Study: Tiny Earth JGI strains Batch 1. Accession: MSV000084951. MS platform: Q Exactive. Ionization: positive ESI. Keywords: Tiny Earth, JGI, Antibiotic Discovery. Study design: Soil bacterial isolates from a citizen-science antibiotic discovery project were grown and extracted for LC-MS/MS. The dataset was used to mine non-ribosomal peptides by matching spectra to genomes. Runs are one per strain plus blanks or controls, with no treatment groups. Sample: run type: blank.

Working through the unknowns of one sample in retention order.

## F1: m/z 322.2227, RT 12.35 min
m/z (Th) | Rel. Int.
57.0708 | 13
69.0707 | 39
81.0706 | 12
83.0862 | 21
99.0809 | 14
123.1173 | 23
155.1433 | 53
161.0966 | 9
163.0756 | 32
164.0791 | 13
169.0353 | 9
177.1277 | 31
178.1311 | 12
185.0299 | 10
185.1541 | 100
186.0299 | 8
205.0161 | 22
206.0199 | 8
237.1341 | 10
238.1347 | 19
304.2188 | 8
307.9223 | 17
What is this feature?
Ion C15H32NO6+, likely [M+NH4]+ of C15H28O6; structure open. Estimated probability 0.90.
Chance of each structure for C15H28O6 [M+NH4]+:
  9-(acetyloxymethoxy)nonoxymethyl acetate, CC(=O)OCOCCCCCCCCCOCOC(C)=O, p=0.15
  something else, p=0.85
Peak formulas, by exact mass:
  237.1341 = C10H21O6+
  185.1541 = C11H21O2+
  177.1277 = C12H17O+
  163.0756 = C10H11O2+
  161.0966 = C11H13O+
  155.1433 = C10H19O+
  123.1173 = C9H15+
  99.0809 = C6H11O+
  83.0862 = C6H11+
  81.0706 = C6H9+
  69.0707 = C5H9+
  57.0708 = C4H9+

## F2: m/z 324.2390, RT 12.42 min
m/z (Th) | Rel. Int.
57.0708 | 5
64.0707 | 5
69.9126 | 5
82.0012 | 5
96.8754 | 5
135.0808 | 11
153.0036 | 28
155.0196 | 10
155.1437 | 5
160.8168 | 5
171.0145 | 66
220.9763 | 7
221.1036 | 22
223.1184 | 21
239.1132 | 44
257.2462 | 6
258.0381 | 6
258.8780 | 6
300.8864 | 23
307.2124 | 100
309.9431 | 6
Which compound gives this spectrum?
Losses from the precursor: NH3 to 307.2124.

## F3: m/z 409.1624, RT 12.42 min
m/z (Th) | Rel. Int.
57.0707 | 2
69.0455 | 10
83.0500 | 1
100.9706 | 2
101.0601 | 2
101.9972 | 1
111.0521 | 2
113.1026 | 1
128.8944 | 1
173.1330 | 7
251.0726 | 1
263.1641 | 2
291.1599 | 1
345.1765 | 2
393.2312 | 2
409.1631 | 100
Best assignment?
Formula candidates: C20H21N6O4+ 0.08. Fragments with one fitting formula: 173.1330 C13H17+, 101.0601 C5H9O2+, 83.0500 C5H7O+, 69.0455 C3H5N2+, 57.0707 C4H9+.

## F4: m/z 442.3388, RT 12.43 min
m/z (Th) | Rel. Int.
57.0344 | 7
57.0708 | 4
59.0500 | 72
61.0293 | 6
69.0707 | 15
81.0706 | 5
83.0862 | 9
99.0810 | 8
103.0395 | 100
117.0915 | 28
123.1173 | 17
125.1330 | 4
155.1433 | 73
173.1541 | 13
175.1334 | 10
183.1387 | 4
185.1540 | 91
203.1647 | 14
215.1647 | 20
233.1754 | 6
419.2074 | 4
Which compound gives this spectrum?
[M+NH4]+ of C21H44O8; a weak lead is PPG (7), CC(O)COC(C)COC(C)COC(C)COC(C)COC(C)COC(C)CO or something close to it. Estimated probability 0.65.
Chance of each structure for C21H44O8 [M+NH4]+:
  PPG (7), CC(O)COC(C)COC(C)COC(C)COC(C)COC(C)COC(C)CO, p=0.43
  OCCCOCCCOCCCOCCCOCCCOCCCOCCCO, p=0.03
  something else, p=0.54
Peak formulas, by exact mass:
  233.1754 = C12H25O4+
  215.1647 = C12H23O3+
  203.1647 = C11H23O3+
  185.1540 = C11H21O2+
  175.1334 = C9H19O3+
  173.1541 = C10H21O2+
  155.1433 = C10H19O+
  123.1173 = C9H15+
  117.0915 = C6H13O2+
  103.0395 = C4H7O3+
  99.0810 = C6H11O+
  83.0862 = C6H11+
  81.0706 = C6H9+
  69.0707 = C5H9+
  61.0293 = C2H5O2+
  59.0500 = C3H7O+
  57.0344 = C3H5O+

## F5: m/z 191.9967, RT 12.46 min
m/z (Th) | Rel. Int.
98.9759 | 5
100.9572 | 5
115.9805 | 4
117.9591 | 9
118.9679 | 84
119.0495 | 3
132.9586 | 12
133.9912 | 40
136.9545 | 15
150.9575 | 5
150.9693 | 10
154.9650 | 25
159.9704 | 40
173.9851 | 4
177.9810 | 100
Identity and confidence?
Reads as inorganic or metal-containing ion. Estimated probability 0.80.

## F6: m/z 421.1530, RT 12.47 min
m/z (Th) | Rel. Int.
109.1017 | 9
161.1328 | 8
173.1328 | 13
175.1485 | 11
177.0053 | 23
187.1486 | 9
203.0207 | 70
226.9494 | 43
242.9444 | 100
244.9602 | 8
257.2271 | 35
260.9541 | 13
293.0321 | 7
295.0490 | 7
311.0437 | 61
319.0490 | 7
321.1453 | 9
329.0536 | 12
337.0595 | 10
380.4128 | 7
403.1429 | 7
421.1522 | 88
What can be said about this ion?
Fragments with one fitting formula: 173.1328 C13H17+, 161.1328 C12H17+, 109.1017 C8H13+.

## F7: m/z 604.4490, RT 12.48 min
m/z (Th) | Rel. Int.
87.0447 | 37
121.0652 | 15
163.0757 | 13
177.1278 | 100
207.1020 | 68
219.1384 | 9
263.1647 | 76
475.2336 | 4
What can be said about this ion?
Formula candidates: C38H58N3O3+ 0.34. Fragments with one fitting formula: 121.0652 C8H9O+, 87.0447 C4H7O2+.

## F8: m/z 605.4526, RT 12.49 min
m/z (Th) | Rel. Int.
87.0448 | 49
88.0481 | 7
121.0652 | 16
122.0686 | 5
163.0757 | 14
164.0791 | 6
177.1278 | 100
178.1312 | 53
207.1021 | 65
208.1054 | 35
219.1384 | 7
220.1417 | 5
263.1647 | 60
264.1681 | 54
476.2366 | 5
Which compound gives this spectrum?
Fragments with one fitting formula: 121.0652 C8H9O+, 87.0448 C4H7O2+.

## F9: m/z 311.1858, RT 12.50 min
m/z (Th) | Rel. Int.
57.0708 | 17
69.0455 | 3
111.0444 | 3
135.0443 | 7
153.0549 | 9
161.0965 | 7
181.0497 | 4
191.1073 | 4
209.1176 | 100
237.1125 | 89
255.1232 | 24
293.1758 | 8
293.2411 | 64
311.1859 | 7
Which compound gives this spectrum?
Ion C17H27O5+, likely [M+H]+ of C17H26O5; structure open. Estimated probability 0.80.
Peak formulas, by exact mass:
  311.1859 = precursor
  293.1758 = C17H25O4+
  255.1232 = C13H19O5+
  237.1125 = C13H17O4+
  209.1176 = C12H17O3+
  191.1073 = C12H15O2+
  181.0497 = C9H9O4+
  161.0965 = C11H13O+
  153.0549 = C8H9O3+
  135.0443 = C8H7O2+
  57.0708 = C4H9+

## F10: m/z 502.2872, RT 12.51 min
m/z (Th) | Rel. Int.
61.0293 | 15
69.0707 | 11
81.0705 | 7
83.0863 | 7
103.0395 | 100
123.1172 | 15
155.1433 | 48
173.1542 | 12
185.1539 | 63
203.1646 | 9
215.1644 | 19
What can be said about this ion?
Ion C21H44NO12+, likely [M+NH4]+ of C21H40O12; structure open. Estimated probability 0.88.
Peak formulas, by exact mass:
  215.1644 = C12H23O3+
  203.1646 = C11H23O3+
  185.1539 = C11H21O2+
  173.1542 = C10H21O2+
  155.1433 = C10H19O+
  123.1172 = C9H15+
  103.0395 = C4H7O3+
  83.0863 = C6H11+
  81.0705 = C6H9+
  69.0707 = C5H9+
  61.0293 = C2H5O2+

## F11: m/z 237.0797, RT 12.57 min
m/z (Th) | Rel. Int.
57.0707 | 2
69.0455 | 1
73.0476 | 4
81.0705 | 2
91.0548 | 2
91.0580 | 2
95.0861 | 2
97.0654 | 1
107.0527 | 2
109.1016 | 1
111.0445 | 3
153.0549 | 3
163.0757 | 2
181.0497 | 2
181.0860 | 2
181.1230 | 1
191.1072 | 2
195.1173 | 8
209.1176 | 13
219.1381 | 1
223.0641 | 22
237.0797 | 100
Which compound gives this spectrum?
Fragments with one fitting formula: 95.0861 C7H11+, 91.0548 C7H7+, 81.0705 C6H9+, 57.0707 C4H9+.

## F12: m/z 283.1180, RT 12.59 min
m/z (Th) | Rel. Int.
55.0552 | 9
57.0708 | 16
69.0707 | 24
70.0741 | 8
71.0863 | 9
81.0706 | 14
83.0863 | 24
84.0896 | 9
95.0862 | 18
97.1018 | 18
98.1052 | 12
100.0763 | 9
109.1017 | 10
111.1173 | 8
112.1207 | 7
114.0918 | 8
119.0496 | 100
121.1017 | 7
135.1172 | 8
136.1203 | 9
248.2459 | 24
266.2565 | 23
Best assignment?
Tentative composition C14H19O6+. Estimated probability 0.83.
Peak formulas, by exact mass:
  135.1172 = C10H15+
  121.1017 = C9H13+
  119.0496 = C8H7O+
  111.1173 = C8H15+
  109.1017 = C8H13+
  97.1018 = C7H13+
  95.0862 = C7H11+
  83.0863 = C6H11+
  81.0706 = C6H9+
  71.0863 = C5H11+
  69.0707 = C5H9+
  57.0708 = C4H9+
  55.0552 = C4H7+

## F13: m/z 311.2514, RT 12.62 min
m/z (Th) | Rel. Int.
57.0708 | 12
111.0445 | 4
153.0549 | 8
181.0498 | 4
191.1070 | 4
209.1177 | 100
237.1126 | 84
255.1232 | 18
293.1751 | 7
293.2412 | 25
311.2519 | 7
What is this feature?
Losses from the precursor: H2O to 293.2412. Fragments with one fitting formula: 57.0708 C4H9+.

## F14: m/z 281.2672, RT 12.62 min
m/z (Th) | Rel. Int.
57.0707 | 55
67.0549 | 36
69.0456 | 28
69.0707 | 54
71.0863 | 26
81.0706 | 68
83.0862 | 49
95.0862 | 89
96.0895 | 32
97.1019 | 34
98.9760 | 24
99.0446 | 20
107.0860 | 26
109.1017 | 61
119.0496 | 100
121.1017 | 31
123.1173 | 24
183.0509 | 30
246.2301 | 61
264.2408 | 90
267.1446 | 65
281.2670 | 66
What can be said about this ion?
Losses from the precursor: NH3 to 264.2408, H2O + NH3 to 246.2301. Fragments with one fitting formula: 81.0706 C6H9+, 71.0863 C5H11+, 69.0707 C5H9+, 69.0456 C3H5N2+, 67.0549 C5H7+, 57.0707 C4H9+.

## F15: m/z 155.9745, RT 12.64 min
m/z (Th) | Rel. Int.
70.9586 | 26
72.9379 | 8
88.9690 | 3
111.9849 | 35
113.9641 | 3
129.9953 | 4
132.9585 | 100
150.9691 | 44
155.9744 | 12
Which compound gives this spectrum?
Reads as inorganic or metal-containing ion. Estimated probability 0.80.

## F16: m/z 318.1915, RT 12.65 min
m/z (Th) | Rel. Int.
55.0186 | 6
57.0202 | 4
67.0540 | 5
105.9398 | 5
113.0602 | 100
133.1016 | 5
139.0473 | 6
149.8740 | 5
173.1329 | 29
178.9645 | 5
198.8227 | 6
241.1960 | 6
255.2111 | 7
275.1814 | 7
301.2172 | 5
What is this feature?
Tentative composition C15H28NO6+. Estimated probability 0.80.
Peak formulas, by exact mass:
  173.1329 = C13H17+
  133.1016 = C10H13+
  113.0602 = C6H9O2+
  67.0540 = C5H7+
  55.0186 = C3H3O+

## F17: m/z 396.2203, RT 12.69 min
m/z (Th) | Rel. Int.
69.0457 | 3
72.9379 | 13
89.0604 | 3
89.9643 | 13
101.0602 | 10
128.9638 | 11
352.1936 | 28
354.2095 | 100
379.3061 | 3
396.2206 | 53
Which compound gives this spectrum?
Losses from the precursor: C2H2O to 354.2095. Fragments with one fitting formula: 101.0602 C5H9O2+.

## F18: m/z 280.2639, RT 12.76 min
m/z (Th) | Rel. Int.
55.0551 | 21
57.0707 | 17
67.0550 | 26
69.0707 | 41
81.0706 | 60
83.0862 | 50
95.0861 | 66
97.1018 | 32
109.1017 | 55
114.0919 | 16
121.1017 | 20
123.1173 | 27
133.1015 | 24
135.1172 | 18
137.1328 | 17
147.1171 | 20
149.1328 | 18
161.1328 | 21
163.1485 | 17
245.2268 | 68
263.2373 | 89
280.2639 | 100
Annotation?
Tentatively the lipid FA 18:2 amide (C18H33NO, [M+H]+). Estimated probability 0.66.
Peak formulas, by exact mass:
  280.2639 = precursor
  263.2373 = C18H31O+
  245.2268 = C18H29+
  163.1485 = C12H19+
  149.1328 = C11H17+
  147.1171 = C11H15+
  137.1328 = C10H17+
  135.1172 = C10H15+
  133.1015 = C10H13+
  123.1173 = C9H15+
  121.1017 = C9H13+
  114.0919 = C6H12NO+
  109.1017 = C8H13+
  97.1018 = C7H13+
  95.0861 = C7H11+
  83.0862 = C6H11+
  81.0706 = C6H9+
  69.0707 = C5H9+
  67.0550 = C5H7+
  57.0707 = C4H9+
  55.0551 = C4H7+

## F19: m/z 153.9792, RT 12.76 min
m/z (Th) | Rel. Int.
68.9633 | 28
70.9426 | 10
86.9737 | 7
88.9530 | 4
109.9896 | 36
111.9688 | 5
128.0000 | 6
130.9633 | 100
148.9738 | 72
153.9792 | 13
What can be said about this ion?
Reads as inorganic or metal-containing ion. Estimated probability 0.80.

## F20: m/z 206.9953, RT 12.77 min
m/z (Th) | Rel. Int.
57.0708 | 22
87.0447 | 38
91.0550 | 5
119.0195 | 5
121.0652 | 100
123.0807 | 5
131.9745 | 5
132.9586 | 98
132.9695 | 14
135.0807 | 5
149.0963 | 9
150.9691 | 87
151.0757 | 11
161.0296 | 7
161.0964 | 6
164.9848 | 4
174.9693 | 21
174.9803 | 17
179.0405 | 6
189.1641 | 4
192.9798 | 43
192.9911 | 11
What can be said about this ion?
Probably not a sample metabolite as such: iron adduct ion, FeC5H11O5+. Estimated probability 0.92.

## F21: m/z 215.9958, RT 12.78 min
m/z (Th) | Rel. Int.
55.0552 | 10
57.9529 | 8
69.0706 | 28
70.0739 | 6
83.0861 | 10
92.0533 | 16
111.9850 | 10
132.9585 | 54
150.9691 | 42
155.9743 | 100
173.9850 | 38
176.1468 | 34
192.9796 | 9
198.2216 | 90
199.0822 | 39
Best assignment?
Losses from the precursor: C2H2O to 173.9850, C2H4O2 to 155.9743.

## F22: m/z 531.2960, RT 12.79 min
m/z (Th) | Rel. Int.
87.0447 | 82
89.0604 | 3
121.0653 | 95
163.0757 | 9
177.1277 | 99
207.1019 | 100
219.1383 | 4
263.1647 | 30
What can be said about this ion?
Likely Cc1cc(CCC(=O)OCCOCCOCCOC(=O)CCc2cc(C)c(O)c(C(C)(C)C)c2)ccc1O (C30H42O8, [M+H]+). Estimated probability 0.72.
Chance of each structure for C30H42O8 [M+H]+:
  Cc1cc(CCC(=O)OCCOCCOCCOC(=O)CCc2cc(C)c(O)c(C(C)(C)C)c2)ccc1O, p=0.72
  something else, p=0.28
Peak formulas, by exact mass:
  263.1647 = C16H23O3+ from *CCOC(=O)CCc1cc(C)c(O)c(C(C)(C)C)c1
  207.1019 = C12H15O3+ from *CCOC(=O)CCc1ccc(O)c(C)c1
  177.1277 = C12H17O+ from *Cc1cc(C)c(O)c(C(C)(C)C)c1
  163.0757 = C10H11O2+ from *C(=O)CCc1ccc(O)c(C)c1
  121.0653 = C8H9O+ from *Cc1ccc(O)c(C)c1
  87.0447 = C4H7O2+
